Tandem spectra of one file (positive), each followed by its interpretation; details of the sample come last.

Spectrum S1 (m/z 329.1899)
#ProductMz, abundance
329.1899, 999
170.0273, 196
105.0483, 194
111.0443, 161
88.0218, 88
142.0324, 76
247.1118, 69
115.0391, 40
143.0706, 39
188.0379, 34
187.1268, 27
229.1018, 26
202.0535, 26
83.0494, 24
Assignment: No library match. Ranked ion formulas (unconfirmed): C16H29N2O3S+ 0.66. If right, neutral C16H28N2O3S, [M+H]+. If C16H29N2O3S+: main product ions: 247.1118 C10H19N2O3S+, 202.0535 C8H12NO3S+, 188.0379 C7H10NO3S+, 187.1268 C9H19N2S+, 170.0273 C7H8NO2S+, 143.0706 C7H11O3+, 142.0324 C6H8NOS+, 115.0391 C5H7O3+, 111.0443 C6H7O2+, 105.0483 C3H9N2S+, 88.0218 C3H6NS+, 83.0494 C5H7O+. Eluted at 5.8 min.

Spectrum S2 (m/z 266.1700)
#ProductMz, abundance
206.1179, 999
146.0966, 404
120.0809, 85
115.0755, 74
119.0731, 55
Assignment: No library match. No confident formula. Fragments with one fitting formula: 146.0966 C10H12N+, 120.0809 C8H10N+, 115.0755 C6H11O2+. Eluted at 5.9 min.

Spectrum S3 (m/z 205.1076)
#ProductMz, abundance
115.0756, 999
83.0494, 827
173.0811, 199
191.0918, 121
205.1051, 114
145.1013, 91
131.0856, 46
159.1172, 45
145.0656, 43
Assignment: Ion formula probably C9H17O5+. (p = 0.82). Eluted at 5.9 min.
Peak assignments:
83.0494: C5H7O+
115.0756: C6H11O2+
173.0811: C8H13O4+
191.0918: C8H15O5+
205.1051: precursor

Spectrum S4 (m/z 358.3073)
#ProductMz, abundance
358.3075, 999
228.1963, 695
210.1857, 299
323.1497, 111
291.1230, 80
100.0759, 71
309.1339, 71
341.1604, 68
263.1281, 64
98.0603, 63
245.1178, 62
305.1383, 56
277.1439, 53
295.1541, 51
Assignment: Ion formula probably C19H40N3O3+. (p = 0.52). Eluted at 5.9 min.
Peak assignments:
98.0603: C5H8NO+
100.0759: C5H10NO+
210.1857: C13H24NO+
228.1963: C13H26NO2+
358.3075: precursor

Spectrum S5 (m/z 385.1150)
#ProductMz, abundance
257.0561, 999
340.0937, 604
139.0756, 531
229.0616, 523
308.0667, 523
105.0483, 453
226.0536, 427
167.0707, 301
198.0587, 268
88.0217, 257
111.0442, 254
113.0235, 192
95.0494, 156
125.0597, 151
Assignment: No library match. Ranked ion formulas (unconfirmed): C18H17N4O6+ 0.45. Losses from the precursor: CH3NO to 340.0937. Fragments with one fitting formula: 167.0707 C9H11O3+, 139.0756 C8H11O2+, 125.0597 C7H9O2+, 113.0235 C5H5O3+, 111.0442 C6H7O2+, 95.0494 C6H7O+. Eluted at 6.1 min.

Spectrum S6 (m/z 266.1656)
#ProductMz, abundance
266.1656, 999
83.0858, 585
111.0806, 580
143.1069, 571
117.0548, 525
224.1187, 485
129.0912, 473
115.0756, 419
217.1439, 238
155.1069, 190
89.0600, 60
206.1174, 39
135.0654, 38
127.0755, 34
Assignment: Ion C17H20N3+, likely [M+H]+ of C17H19N3; structure open. Much of the strong signal is not assigned to this ion. Eluted at 6.3 min.

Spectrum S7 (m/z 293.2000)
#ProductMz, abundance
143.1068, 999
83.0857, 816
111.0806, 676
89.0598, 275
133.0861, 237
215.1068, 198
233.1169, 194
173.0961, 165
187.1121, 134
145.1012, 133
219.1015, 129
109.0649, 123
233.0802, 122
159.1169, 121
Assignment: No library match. No confident formula. Fragments with one fitting formula: 159.1169 C12H15+, 145.1012 C11H13+, 143.1068 C8H15O2+, 89.0598 C4H9O2+, 83.0857 C6H11+. Possible markers: 89.0598 (polyethylene glycol unit). Eluted at 6.6 min.

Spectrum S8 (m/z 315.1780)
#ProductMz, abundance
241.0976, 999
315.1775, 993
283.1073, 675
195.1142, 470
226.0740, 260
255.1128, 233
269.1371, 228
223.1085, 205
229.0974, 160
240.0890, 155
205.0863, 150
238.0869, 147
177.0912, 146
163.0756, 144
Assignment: Composition C14H28NaO6+; not identified further. Another ion of the same compound would help confirm this. Eluted at 6.9 min.

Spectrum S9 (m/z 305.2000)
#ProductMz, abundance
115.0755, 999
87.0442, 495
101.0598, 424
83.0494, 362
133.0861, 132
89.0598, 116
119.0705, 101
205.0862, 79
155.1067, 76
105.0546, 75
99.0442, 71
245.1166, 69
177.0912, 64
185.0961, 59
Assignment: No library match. No confident formula. Fragments with one fitting formula: 155.1067 C9H15O2+, 115.0755 C6H11O2+, 105.0546 C4H9O3+, 101.0598 C5H9O2+, 99.0442 C5H7O2+, 89.0598 C4H9O2+, 87.0442 C4H7O2+, 83.0494 C5H7O+. Eluted at 7.0 min.

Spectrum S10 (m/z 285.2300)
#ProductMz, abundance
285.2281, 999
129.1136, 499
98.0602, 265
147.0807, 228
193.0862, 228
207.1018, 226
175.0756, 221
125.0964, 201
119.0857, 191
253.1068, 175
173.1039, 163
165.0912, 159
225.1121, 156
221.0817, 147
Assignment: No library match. No confident formula. Fragments with one fitting formula: 173.1039 C6H13N4O2+, 129.1136 C5H13N4+, 119.0857 C9H11+, 98.0602 C5H8NO+. Eluted at 7.1 min.

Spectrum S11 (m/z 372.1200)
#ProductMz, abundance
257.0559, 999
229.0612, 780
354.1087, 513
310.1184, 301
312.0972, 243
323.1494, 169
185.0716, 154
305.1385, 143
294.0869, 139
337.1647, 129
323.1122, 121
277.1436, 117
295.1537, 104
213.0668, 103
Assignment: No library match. Ranked ion formulas (unconfirmed): C18H18N3O6+ 0.35. Losses from the precursor: H2O to 354.1087. Eluted at 7.1 min.

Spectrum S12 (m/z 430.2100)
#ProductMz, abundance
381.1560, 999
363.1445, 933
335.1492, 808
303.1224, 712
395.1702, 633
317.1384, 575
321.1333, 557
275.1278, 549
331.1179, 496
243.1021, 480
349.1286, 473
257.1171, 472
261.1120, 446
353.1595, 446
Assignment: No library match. No confident formula. Eluted at 7.1 min.

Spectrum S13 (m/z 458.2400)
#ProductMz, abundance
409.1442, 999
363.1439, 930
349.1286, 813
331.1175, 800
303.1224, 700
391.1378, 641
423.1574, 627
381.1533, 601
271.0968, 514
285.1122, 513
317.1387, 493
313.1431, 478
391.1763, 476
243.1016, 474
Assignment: Ion C22H36NO9+, likely [M+NH4]+ of C22H32O9; structure open. Much of the strong signal is not assigned to this ion. Eluted at 7.4 min.

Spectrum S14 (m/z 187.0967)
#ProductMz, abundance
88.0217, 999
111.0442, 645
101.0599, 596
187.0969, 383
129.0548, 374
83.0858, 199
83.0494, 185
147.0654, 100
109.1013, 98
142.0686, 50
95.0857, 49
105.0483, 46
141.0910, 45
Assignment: Composition C9H15O4+; not identified further. (p = 0.99). Eluted at 7.4 min.
Candidates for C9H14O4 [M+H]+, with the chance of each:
0.16 2-methyl-1,4-dioxecane-5,10-dione, CC1COC(=O)CCCCC(=O)O1
0.06 6-oxo-6-prop-2-enoxyhexanoic acid, C=CCOC(=O)CCCCC(=O)O
0.04 2-ethyl-1,3-dioxonane-4,9-dione, CCC1OC(=O)CCCCC(=O)O1
0.03 1,5-dioxacycloundecane-6,11-dione, O=C1CCCCC(=O)OCCCO1
0.71 none of these
Peak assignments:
83.0494: C5H7O+
83.0858: C6H11+
95.0857: C7H11+
101.0599: C5H9O2+
109.1013: C8H13+
111.0442: C6H7O2+
129.0548: C6H9O3+
141.0910: C8H13O2+
147.0654: C6H11O4+
187.0969: precursor

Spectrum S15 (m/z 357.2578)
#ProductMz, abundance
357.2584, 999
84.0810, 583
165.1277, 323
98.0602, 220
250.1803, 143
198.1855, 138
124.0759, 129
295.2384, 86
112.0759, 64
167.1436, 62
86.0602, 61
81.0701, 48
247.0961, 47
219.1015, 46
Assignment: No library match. Ranked ion formulas (unconfirmed): C19H37N2O2S+ 0.53. If right, neutral C19H36N2O2S, [M+H]+. If C19H37N2O2S+: fragments: 295.2384 C17H31N2O2+, 250.1803 C15H24NO2+, 198.1855 C12H24NO+, 167.1436 C11H19O+, 165.1277 C11H17O+, 124.0759 C7H10NO+, 112.0759 C6H10NO+, 98.0602 C5H8NO+, 86.0602 C4H8NO+, 84.0810 C5H10N+, 81.0701 C6H9+. Eluted at 7.5 min.

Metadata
Source given for the study: environmental samples
Instrument: Q Exactive
This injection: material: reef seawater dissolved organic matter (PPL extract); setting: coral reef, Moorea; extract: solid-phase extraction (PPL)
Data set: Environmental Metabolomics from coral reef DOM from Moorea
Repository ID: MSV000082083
